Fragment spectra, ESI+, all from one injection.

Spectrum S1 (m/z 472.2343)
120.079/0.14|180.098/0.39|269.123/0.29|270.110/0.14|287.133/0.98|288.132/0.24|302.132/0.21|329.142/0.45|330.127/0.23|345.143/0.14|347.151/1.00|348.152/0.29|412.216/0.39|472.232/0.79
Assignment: Mass differences fit C2H4O2 to 412.216. RT = 5.8 min

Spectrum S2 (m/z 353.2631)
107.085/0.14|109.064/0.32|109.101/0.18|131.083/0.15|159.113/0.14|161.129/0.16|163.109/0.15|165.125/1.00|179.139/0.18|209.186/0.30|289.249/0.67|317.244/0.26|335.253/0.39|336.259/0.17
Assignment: Mass differences fit H2O to 335.253, 2 H2O to 317.244, CH2O2 + H2O to 289.249. Ranked ion formulas (unconfirmed): C16H37N2O6+, score 0.11. RT = 10.0 min

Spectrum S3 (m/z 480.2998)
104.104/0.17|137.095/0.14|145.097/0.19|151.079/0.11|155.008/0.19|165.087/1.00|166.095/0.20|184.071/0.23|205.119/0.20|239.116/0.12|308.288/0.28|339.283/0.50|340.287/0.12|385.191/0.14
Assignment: Mass differences fit C2H8NO4P to 339.283. RT = 9.4 min

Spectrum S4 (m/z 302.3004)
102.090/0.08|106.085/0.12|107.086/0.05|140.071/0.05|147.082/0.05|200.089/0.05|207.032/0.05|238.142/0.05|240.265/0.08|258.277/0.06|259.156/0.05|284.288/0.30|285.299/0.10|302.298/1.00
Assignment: Mass differences fit H2O to 284.288. RT = 8.0 min

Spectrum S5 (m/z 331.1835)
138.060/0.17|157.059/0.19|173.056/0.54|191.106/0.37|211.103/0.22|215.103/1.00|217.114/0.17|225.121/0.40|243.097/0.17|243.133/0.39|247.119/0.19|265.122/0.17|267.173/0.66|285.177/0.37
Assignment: Mass differences fit CH2O2 to 285.177. RT = 8.6 min

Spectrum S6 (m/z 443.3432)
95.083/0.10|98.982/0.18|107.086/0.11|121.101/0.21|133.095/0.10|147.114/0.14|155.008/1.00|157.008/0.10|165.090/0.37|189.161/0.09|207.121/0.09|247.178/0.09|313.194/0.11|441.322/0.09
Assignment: Low-mass fragments fit 133.095 C5H13N2O2+, 107.086 C8H11+. RT = 8.9 min

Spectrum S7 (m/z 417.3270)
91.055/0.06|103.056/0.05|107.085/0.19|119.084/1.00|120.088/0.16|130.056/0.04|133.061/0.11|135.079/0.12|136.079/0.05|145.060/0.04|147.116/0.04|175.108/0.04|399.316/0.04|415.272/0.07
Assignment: Low-mass fragments fit 91.055 C7H7+. Ranked ion formulas (unconfirmed): C22H45N2O5+, score 0.14. RT = 8.8 min

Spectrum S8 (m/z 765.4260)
133.086/0.41 C6H13O3+|137.059/0.04 C8H9O2+|155.070/0.05 C8H11O3+|177.113/0.17 C8H17O4+|349.182/0.05|393.207/0.07 C25H29O4+|419.227/0.05|437.235/0.05 C20H37O10+|481.259/0.06 C22H41O11+|525.285/0.05 C24H45O12+|762.409/0.15|762.907/0.10|763.407/0.09|765.418/1.00 C37H65O16+ (precursor)
Assignment: Tentative composition C37H65O16+. A better scan would help confirm this. RT = 5.1 min.
Candidates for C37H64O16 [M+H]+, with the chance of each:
- 0.11 O=C(O)CCCCC(=O)OCCOCCOCCOCCOCCOCCOCCOCCOCCOCCOCCOCCOCc1ccccc1
- 0.89 something else

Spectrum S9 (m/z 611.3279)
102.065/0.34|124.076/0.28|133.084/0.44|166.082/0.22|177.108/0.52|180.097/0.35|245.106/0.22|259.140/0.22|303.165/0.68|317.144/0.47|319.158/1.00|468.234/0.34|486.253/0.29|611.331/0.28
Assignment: No confident match or formula. RT = 5.8 min

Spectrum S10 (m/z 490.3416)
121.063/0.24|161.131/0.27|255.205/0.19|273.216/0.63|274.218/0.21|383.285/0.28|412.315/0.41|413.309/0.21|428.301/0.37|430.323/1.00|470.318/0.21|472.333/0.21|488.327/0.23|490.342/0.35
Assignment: Tentative composition C29H46NO5+. The selected precursor is its M+2 isotope peak. RT = 6.7 min

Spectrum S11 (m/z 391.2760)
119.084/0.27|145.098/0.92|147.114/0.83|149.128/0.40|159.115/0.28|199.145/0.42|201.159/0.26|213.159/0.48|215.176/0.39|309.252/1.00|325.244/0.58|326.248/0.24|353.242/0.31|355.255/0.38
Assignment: Mass differences fit 2 H2O to 355.255. RT = 8.1 min

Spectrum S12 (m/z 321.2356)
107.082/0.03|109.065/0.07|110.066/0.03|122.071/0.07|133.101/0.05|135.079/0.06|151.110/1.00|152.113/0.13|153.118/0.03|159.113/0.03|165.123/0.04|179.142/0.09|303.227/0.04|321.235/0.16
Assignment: Ranked ion formulas (unconfirmed): C15H33N2O5+, score 0.12. RT = 9.4 min

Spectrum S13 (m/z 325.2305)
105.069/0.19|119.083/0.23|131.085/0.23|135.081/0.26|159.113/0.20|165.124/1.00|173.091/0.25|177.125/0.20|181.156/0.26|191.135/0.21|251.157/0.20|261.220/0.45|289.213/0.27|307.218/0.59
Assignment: Mass differences fit H2O to 307.218. RT = 9.0 min

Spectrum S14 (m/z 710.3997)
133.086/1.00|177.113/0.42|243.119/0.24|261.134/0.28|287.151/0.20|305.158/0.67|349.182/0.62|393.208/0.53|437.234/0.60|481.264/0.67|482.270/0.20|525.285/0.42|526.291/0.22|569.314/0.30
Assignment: Ranked ion formulas (unconfirmed): C33H60NO15+, score 0.10. RT = 5.1 min

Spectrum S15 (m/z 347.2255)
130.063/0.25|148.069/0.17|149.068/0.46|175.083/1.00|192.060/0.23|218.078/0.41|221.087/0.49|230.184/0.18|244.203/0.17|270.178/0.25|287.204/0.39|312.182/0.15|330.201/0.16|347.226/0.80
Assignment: Mass differences fit NH3 to 330.201, C2H4O2 to 287.204. RT = 7.1 min

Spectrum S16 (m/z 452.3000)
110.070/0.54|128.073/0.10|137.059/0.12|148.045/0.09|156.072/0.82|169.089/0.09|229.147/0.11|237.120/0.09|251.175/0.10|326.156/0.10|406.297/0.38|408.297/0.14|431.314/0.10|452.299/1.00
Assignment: Mass differences fit CH2O2 to 406.297. RT = 5.8 min

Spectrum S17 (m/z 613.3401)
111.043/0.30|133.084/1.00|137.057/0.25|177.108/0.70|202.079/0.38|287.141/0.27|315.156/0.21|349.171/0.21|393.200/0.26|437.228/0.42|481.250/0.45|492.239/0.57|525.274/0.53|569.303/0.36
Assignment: Not annotated. RT = 5.5 min

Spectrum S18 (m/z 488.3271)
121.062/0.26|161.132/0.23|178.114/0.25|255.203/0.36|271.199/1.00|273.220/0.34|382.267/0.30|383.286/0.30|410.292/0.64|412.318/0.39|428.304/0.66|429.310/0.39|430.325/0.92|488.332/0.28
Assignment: Mass differences fit C2H4O2 to 428.304. RT = 6.6 min

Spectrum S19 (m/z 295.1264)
97.992/0.07|103.054/0.10 C8H7+ (C6H12N2O5 lost)|107.048/1.00 C7H7O+ (C7H12N2O4 lost)|121.064/0.94 C8H9O+ (C6H10N2O4 lost)|122.065/0.14|131.043/0.06|145.060/0.12 C5H9N2O3+ (C9H10O2 lost)|147.079/0.36 C10H11O+ (C4H8N2O4 lost)|148.078/0.06|149.057/0.27 C4H9N2O4+ (C10H10O lost)|171.076/0.15 C7H11N2O3+ (C7H8O2 lost)|173.057/0.21 C6H9N2O4+ (C8H10O lost)|174.063/0.06|187.074/0.10
Assignment: Tentative composition C14H19N2O5+. RT = 6.8 min

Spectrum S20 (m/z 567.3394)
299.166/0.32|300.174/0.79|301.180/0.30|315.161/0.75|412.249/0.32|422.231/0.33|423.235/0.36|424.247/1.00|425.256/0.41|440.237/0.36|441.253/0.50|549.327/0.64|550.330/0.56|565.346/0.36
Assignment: Mass differences fit H2O to 549.327. Ranked ion formulas (unconfirmed): C26H52N2O9P+, score 0.31; C33H47N2O6+, score 0.30; C31H48N2NaO6+, score 0.20. RT = 5.9 min

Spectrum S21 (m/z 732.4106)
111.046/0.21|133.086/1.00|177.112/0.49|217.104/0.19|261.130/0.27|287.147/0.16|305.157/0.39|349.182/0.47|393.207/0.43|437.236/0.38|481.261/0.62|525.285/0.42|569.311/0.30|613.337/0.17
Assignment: Ranked ion formulas (unconfirmed): C43H58NO9+, score 0.13. RT = 5.2 min

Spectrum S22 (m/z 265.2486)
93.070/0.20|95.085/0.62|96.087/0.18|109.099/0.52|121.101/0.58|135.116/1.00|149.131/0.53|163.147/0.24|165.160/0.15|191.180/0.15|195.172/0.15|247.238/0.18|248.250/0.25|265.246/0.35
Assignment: Tentative composition C16H34NaO+. Another ion of the same compound would help confirm this. RT = 10.3 min

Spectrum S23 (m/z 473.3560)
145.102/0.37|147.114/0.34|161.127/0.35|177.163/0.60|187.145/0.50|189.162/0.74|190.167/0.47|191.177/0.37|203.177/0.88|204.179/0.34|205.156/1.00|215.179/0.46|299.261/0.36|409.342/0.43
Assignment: Mass differences fit CH2O2 + H2O to 409.342. Ranked ion formulas (unconfirmed): C25H49N2O6+, score 0.11. RT = 9.7 min

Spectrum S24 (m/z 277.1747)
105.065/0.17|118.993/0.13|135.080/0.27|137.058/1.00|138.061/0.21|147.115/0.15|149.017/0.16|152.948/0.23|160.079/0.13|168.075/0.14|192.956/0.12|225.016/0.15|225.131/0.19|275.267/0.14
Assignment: Ranked ion formulas (unconfirmed): C12H25N2O5+, score 0.10. RT = 8.5 min

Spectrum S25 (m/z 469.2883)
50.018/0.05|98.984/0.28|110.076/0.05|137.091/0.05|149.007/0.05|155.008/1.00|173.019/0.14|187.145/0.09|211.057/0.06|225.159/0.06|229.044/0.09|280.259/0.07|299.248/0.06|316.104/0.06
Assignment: Tentative composition C22H46O8P+. A better scan would help confirm this. Some main peaks are unassigned, so the spectrum may be mixed. RT = 10.1 min

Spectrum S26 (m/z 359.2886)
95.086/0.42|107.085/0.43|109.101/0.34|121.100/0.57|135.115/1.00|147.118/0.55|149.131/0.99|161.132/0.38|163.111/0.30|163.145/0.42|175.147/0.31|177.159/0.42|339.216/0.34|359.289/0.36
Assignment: Ranked ion formulas (unconfirmed): C19H39N2O4+, score 0.39. RT = 10.3 min

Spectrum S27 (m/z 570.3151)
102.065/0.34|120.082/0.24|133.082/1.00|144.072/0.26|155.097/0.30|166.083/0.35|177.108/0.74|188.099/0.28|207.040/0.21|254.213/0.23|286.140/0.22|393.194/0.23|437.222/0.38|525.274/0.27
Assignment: Tentative composition C29H48NO8S+. A better scan would help confirm this. RT = 5.7 min

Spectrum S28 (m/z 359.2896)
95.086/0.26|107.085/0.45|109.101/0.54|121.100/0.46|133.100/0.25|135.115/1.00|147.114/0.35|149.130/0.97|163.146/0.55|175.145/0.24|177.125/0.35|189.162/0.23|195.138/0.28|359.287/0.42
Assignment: Ion formula C24H39O2+; adduct and structure open. A better scan would help confirm this. RT = 9.8 min

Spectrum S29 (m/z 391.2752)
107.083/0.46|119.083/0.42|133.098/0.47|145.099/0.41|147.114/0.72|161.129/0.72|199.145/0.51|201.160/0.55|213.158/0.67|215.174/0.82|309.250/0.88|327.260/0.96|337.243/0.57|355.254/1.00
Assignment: Mass differences fit 2 H2O to 355.254, 3 H2O to 337.243, CH2O2 + H2O to 327.260. Ranked ion formulas (unconfirmed): C18H39N4O3S+, score 0.09. RT = 7.6 min

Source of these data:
Species: Homo sapiens
MS platform: maXis
Study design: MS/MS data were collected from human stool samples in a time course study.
Material: stool
Method: maXis instrument, MS/MS
Data set: Human Stool Study from Human Stool
